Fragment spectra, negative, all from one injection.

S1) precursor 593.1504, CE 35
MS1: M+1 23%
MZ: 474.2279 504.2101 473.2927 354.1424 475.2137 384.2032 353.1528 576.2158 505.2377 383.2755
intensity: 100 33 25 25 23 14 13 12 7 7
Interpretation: Best ion formula, uncertain: C27H29O15-. A better scan would help confirm this. Some main peaks are unassigned, so the spectrum may be mixed. Retention time: 36.8 min.

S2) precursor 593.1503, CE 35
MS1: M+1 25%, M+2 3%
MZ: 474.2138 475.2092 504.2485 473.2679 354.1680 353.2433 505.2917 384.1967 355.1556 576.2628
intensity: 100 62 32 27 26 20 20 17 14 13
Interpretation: Best ion formula, uncertain: C27H29O15-. A better scan would help confirm this. Some main peaks are unassigned, so the spectrum may be mixed. Retention time: 36.8 min.

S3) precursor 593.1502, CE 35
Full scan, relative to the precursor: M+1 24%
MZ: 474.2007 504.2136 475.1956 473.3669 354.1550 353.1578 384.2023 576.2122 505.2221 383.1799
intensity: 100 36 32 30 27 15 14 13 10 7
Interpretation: Best ion formula, uncertain: C27H29O15-. A better scan would help confirm this. Some main peaks are unassigned, so the spectrum may be mixed. Retention time: 36.9 min.

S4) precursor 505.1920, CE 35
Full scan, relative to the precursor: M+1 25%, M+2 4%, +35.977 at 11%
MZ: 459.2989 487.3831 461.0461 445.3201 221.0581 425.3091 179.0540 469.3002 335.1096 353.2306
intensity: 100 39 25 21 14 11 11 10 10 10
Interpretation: Best ion formula, uncertain: C22H33O13-. Some main peaks are unassigned, so the spectrum may be mixed. Retention time: 36.9 min.

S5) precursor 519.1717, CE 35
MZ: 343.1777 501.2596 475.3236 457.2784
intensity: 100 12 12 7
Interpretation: Candidate ion formulas, none certain: C22H31O14- (38% of fragment height). The spectrum may be mixed. Retention time: 36.9 min.

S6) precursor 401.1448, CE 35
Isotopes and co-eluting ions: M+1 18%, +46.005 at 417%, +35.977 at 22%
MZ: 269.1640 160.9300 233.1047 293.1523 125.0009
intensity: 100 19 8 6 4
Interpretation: Ion formula C18H25O10-; adduct and structure open. A better scan would help confirm this. Some main peaks are unassigned, so the spectrum may be mixed. Retention time: 37.1 min.

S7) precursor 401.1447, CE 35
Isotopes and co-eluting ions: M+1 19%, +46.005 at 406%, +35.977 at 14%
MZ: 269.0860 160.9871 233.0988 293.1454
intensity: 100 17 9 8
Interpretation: Ion formula C18H25O10-; adduct and structure open. A better scan would help confirm this. Retention time: 37.1 min.

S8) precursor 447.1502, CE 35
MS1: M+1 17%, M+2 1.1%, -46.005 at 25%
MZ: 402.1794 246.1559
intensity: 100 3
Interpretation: Best ion formula, uncertain: C19H27O12-. A better scan would help confirm this. Some main peaks are unassigned, so the spectrum may be mixed. Retention time: 37.1 min.

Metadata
Listed for the study as a whole: Petroselinum crispum, blank sample
MS platform: LTQ-FT (Thermo Fisher Scientific)
Sample: treatment: cultivation shelf grown; cultivar: Paramount; tissue: root; organism: Petroselinum crispum
Dataset: LC-MS analysis of parsley
